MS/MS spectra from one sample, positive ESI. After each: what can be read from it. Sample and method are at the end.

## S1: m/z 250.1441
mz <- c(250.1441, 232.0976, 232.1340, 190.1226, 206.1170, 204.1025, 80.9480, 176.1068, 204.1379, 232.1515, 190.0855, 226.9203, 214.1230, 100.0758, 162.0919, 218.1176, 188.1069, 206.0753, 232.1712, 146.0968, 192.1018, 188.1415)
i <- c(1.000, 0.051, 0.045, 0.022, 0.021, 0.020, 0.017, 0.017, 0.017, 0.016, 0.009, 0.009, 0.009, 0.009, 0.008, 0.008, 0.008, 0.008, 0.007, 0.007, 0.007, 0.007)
label <- c("C14H20NO3+ precursor", NA, "C14H18NO2+ (loss of H2O)", "C12H16NO+ (loss of C2H4O2)", "C12H16NO2+ (loss of C2H4O)", "C12H14NO2+ (loss of C2H6O)", NA, "C11H14NO+ (loss of C3H6O2)", "C13H18NO+ (loss of CH2O2)", NA, "C11H12NO2+ (loss of C3H8O)", NA, "C14H16NO+ (loss of 2 H2O)", "C5H10NO+", "C10H12NO+ (loss of C4H8O2)", "C13H16NO2+ (loss of CH4O)", "C12H14NO+ (loss of C2H6O2)", NA, NA, "C10H12N+", "C11H14NO2+ (loss of C3H6O)", NA)
Assignment: The ion is C14H20NO3+. Eluted at 0.7 min.

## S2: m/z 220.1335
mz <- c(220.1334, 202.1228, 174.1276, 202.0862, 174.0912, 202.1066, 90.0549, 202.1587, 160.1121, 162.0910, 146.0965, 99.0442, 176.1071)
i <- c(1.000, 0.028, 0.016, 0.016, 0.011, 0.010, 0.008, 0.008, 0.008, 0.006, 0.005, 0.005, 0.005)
label <- c("C13H18NO2+ precursor", "C13H16NO+ (loss of H2O)", "C12H16N+ (loss of CH2O2)", NA, "C11H12NO+ (loss of C2H6O)", NA, "C3H8NO2+", NA, "C11H14N+ (loss of C2H4O2)", "C10H12NO+ (loss of C3H6O)", "C10H12N+ (loss of C3H6O2)", "C5H7O2+", "C11H14NO+ (loss of C2H4O)")
Assignment: Likely formula C13H17NO2 ([M+H]+, ion C13H18NO2+). Eluted at 0.7 min.
Possible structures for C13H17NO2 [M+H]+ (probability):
- Dihydrosecurinine, O=C1CC2=CCC3CC2(O1)C1CCCCN31: 0.14
- not listed: 0.86

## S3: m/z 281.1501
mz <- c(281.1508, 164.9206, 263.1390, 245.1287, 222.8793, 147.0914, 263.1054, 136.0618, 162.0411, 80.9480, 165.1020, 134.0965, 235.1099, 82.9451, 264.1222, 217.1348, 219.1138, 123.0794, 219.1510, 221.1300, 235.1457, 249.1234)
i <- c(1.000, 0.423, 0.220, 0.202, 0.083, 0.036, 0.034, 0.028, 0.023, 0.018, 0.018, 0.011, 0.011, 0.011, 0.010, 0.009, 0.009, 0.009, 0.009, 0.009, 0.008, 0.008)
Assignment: The ion is C14H21N2O4+. This scan alone may not settle the call. Eluted at 0.7 min.

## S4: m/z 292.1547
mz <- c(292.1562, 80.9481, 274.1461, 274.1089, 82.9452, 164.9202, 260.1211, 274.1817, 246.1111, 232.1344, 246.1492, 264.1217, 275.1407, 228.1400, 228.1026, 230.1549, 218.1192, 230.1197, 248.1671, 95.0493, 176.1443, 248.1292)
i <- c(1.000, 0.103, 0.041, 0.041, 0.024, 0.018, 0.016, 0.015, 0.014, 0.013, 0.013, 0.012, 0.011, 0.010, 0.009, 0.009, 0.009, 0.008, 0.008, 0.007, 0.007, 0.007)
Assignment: Ion formula probably C16H22NO4+. This scan alone may not settle the call. Eluted at 0.7 min.

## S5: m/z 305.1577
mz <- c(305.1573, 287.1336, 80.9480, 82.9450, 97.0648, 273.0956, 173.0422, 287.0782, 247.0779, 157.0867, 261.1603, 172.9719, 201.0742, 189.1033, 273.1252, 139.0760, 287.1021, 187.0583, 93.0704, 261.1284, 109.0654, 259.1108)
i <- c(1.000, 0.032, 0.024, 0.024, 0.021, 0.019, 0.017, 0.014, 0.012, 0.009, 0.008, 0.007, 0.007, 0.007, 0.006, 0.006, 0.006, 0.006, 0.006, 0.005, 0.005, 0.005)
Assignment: Ion formula probably C12H26NaO7+. This ion alone may not settle the call. Eluted at 0.7 min.

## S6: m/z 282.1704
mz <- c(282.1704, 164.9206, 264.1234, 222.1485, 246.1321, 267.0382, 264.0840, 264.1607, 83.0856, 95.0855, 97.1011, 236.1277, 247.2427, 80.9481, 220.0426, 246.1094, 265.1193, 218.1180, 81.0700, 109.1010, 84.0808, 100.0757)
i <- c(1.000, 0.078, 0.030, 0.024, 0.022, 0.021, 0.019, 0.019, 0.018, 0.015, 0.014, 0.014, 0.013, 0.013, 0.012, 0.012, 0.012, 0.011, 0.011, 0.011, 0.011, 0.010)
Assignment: Ion formula probably C15H24NO4+. This scan alone may not settle the call. Eluted at 0.7 min.

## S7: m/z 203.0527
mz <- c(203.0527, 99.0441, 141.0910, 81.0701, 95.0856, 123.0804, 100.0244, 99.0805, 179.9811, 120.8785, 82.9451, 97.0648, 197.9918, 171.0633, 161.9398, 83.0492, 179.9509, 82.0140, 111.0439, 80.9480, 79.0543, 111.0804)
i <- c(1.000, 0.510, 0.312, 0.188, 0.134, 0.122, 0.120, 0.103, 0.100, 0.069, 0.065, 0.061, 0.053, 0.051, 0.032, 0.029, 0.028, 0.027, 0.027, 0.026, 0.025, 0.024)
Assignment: Ion formula probably C6H12NaO6+. Eluted at 0.8 min.

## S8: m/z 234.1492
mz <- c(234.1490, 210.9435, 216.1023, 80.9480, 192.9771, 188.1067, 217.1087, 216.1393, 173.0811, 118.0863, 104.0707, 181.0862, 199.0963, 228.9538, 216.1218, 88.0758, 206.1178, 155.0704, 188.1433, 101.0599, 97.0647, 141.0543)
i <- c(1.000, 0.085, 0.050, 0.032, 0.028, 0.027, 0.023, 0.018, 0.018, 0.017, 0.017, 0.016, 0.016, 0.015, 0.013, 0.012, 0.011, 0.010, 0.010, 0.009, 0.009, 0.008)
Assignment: Ion formula probably C14H20NO2+. This scan alone may not settle the call. Eluted at 0.8 min.

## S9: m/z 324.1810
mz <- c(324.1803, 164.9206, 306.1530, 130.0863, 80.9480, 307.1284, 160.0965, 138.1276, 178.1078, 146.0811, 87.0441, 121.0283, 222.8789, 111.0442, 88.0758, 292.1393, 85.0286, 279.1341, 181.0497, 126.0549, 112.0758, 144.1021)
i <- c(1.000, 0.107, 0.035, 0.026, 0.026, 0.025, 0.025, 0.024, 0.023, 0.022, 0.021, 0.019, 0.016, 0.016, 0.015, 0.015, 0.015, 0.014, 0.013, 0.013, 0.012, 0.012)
label <- c("C17H26NO5+ precursor", NA, NA, NA, NA, NA, "C7H14NO3+", NA, "C7H16NO4+", NA, "C4H7O2+", "C7H5O2+", NA, "C6H7O2+", NA, NA, "C4H5O2+", NA, "C9H9O4+", NA, NA, NA)
Assignment: Ion formula probably C17H26NO5+. This scan alone may not settle the call. Eluted at 0.8 min.

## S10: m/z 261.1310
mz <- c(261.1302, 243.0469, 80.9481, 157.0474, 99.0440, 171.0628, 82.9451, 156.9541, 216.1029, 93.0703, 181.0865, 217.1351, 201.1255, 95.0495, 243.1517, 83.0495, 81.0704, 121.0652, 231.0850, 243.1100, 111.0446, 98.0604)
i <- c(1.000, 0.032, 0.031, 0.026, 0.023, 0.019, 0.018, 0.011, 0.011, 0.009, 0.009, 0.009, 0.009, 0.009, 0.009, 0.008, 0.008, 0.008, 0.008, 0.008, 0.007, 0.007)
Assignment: Ion formula probably C10H22NaO6+. This scan alone may not settle the call. Eluted at 0.8 min.

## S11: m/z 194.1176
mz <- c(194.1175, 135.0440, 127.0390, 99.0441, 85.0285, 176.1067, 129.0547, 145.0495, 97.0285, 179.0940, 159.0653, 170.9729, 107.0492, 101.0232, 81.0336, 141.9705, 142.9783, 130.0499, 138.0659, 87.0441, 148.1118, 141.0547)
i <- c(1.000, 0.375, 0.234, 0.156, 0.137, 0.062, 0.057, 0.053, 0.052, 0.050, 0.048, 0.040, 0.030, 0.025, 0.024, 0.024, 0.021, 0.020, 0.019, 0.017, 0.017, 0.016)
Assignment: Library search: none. No formula scored well. Losses from the precursor: H2O to 176.1067, C3H9N to 135.0440. By mass alone: 138.0659 C6H8N3O+, 107.0492 C7H7O+, 99.0441 C5H7O2+, 97.0285 C5H5O2+, 85.0285 C4H5O2+, 81.0336 C5H5O+. Eluted at 0.8 min.

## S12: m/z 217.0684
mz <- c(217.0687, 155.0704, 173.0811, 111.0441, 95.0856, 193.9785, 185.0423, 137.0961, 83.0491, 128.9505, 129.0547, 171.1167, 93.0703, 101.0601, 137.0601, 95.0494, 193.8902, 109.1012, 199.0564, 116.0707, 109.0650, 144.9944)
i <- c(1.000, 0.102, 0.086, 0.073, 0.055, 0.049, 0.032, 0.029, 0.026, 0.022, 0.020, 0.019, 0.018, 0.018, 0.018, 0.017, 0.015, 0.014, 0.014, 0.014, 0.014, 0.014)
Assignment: Ion formula probably C7H14NaO6+. This scan alone may not settle the call. Eluted at 0.9 min.

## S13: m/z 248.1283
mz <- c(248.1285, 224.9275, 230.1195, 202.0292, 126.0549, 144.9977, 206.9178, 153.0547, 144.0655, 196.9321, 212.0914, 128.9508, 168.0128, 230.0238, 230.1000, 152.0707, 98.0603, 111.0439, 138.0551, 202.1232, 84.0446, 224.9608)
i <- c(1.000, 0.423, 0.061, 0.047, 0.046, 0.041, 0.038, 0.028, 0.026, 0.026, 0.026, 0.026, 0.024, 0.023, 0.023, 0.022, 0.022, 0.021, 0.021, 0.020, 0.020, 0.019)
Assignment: Ion formula probably C14H18NO3+. Eluted at 0.9 min.

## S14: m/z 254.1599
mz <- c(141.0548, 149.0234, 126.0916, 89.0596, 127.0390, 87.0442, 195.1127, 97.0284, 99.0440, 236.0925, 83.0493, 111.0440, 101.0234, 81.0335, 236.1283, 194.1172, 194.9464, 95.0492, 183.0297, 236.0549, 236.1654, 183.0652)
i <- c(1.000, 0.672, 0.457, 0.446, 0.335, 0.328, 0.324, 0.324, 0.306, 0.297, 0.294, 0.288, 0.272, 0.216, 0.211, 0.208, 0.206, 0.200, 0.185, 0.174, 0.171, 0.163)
label <- c("C7H9O3+", NA, NA, "C4H9O2+", "C6H7O3+", "C4H7O2+", NA, "C5H5O2+", "C5H7O2+", NA, "C5H7O+", "C6H7O2+", "C4H5O3+", "C5H5O+", NA, NA, NA, "C6H7O+", NA, NA, NA, NA)
Assignment: The ion is C10H24NO6+. This scan alone may not settle the call. Eluted at 0.9 min.

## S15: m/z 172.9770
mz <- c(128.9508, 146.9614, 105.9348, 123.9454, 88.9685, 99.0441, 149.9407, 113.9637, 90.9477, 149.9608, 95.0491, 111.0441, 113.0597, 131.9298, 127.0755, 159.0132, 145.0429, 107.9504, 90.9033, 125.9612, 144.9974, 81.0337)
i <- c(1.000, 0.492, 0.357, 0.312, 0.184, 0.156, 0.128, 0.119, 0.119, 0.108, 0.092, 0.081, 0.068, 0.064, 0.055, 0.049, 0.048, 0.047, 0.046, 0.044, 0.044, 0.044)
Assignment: Reads as inorganic or metal-containing ion. Eluted at 0.9 min.

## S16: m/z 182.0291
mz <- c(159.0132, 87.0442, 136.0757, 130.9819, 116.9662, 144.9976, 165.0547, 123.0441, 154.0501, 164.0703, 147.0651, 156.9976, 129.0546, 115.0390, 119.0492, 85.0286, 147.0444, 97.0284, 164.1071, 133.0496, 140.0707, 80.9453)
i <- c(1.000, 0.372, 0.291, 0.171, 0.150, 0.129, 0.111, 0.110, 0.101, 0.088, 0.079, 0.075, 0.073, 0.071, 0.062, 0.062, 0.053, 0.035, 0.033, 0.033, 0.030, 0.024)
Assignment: Reads as inorganic or metal-containing ion. This scan alone may not settle the call. Eluted at 0.9 min.

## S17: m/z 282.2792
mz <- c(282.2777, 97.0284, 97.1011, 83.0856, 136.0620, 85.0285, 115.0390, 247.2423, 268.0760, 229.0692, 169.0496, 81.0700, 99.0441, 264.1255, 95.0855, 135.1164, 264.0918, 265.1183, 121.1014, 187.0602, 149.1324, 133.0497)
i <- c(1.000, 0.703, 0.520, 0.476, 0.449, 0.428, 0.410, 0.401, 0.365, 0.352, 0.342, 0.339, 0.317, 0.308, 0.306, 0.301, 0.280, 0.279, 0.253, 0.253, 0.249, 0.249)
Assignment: Ion formula probably C18H36NO+. Eluted at 0.9 min.

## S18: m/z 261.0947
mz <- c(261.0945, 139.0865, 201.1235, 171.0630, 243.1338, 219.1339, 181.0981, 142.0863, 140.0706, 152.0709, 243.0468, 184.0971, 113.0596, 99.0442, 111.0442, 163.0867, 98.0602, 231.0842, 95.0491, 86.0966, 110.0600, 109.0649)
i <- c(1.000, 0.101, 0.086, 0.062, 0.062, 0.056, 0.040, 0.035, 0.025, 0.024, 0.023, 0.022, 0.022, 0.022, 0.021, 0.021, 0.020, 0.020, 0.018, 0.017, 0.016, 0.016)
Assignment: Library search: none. No formula scored well. Losses from the precursor: CH2O to 231.0842. By mass alone: 152.0709 C8H10NO2+, 142.0863 C7H12NO2+, 140.0706 C7H10NO2+, 139.0865 C7H11N2O+, 111.0442 C6H7O2+, 110.0600 C6H8NO+, 109.0649 C7H9O+, 99.0442 C5H7O2+, 98.0602 C5H8NO+, 95.0491 C6H7O+, 86.0966 C5H12N+. Often a marker: 86.0966 (leucine or isoleucine immonium); isomers are possible. Eluted at 0.9 min.

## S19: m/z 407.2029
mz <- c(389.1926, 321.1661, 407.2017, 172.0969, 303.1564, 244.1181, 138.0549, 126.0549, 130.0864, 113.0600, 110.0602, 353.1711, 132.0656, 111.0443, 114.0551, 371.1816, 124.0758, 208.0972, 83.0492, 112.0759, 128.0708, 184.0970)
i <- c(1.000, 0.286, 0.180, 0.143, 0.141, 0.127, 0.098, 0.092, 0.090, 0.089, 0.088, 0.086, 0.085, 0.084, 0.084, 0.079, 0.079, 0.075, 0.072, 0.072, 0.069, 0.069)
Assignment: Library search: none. Tentative formulas, best first: C17H31N2O9+, score 0.81. If right, neutral C17H30N2O9, [M+H]+. Under C17H31N2O9+: main product ions: 389.1926 C17H29N2O8+, 371.1816 C17H27N2O7+, 353.1711 C17H25N2O6+, 321.1661 C13H25N2O7+, 244.1181 C11H18NO5+, 208.0972 C11H14NO3+, 184.0970 C9H14NO3+, 172.0969 C8H14NO3+, 138.0549 C7H8NO2+, 132.0656 C5H10NO3+, 130.0864 C6H12NO2+, 128.0708 C6H10NO2+, 126.0549 C6H8NO2+, 124.0758 C7H10NO+, 114.0551 C5H8NO2+, 113.0600 C6H9O2+, 112.0759 C6H10NO+, 111.0443 C6H7O2+, 110.0602 C6H8NO+, 83.0492 C5H7O+. Losses from the precursor: H2O to 389.1926. Eluted at 0.9 min.

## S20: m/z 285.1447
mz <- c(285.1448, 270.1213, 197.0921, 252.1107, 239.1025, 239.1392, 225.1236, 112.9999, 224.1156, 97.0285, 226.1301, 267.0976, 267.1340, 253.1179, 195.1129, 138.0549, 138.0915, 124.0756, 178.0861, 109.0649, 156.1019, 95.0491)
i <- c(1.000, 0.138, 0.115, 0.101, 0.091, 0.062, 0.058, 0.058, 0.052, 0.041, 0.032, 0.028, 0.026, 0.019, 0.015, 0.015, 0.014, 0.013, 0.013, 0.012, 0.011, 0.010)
label <- c("C13H21N2O5+ precursor", "C12H18N2O5+•", "C9H13N2O3+ (loss of C4H8O2)", "C12H16N2O4+•", "C11H15N2O4+ (loss of C2H6O)", "C12H19N2O3+ (loss of CH2O2)", "C11H17N2O3+ from *N=C1CC(O)(CO)CC(NC=CC)=C1OC", NA, "C11H16N2O3+•", "C5H5O2+", NA, NA, "C13H19N2O4+ (loss of H2O)", "C12H17N2O4+ (loss of CH4O)", "C10H15N2O2+ (loss of C3H6O3)", "C7H8NO2+", "C8H12NO+", "C7H10NO+", "C10H12NO2+", "C7H9O+", "C8H14NO2+", "C6H7O+")
Assignment: Likely Palythene, CC=CNC1=C(OC)C(=NCC(=O)O)CC(O)(CO)C1 (C13H20N2O5, [M+H]+). Eluted at 0.9 min.
Possible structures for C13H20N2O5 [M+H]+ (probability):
- Palythene, CC=CNC1=C(OC)C(=NCC(=O)O)CC(O)(CO)C1: 0.73
- not listed: 0.27

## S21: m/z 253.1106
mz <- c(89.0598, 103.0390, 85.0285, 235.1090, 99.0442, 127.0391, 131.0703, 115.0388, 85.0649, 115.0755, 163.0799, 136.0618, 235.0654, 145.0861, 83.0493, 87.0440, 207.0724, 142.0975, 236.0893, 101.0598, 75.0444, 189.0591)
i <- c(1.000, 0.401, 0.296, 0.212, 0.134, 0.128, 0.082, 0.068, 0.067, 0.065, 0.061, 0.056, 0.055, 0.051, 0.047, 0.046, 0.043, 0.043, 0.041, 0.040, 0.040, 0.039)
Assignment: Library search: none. Tentative formulas, best first: C10H21O5S+, score 0.13. By mass alone: 145.0861 C7H13O3+, 131.0703 C6H11O3+, 115.0755 C6H11O2+, 103.0390 C4H7O3+, 89.0598 C4H9O2+, 85.0649 C5H9O+. Often a marker: 89.0598 (polyethylene glycol unit); isomers are possible. Eluted at 0.9 min.

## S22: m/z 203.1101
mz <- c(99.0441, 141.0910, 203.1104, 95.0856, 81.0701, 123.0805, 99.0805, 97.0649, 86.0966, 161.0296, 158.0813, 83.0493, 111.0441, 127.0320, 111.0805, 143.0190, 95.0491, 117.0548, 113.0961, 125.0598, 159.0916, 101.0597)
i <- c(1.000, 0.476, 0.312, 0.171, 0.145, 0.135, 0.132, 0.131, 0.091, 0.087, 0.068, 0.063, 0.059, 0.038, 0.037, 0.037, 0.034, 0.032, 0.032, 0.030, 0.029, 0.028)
label <- c("C5H7O2+", "C8H13O2+ (loss of C2H6S)", "C10H19O2S+ precursor", "C7H11+", "C6H9+", "C8H11O+ (loss of C2H8OS)", "C6H11O+", "C6H9O+", NA, NA, NA, "C5H7O+", "C6H7O2+ (loss of C4H12S)", NA, NA, NA, NA, NA, NA, NA, NA, NA)
Assignment: Ion formula probably C10H19O2S+. Eluted at 0.9 min.

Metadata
Source given for the study: environmental samples
Instrument: Q Exactive
Study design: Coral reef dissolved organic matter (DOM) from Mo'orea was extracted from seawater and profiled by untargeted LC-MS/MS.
Material: seawater DOM (PPL extract)
Method: Q Exactive LC-MS/MS, PPL extract
Setting: coral reef, Mo'orea
Title: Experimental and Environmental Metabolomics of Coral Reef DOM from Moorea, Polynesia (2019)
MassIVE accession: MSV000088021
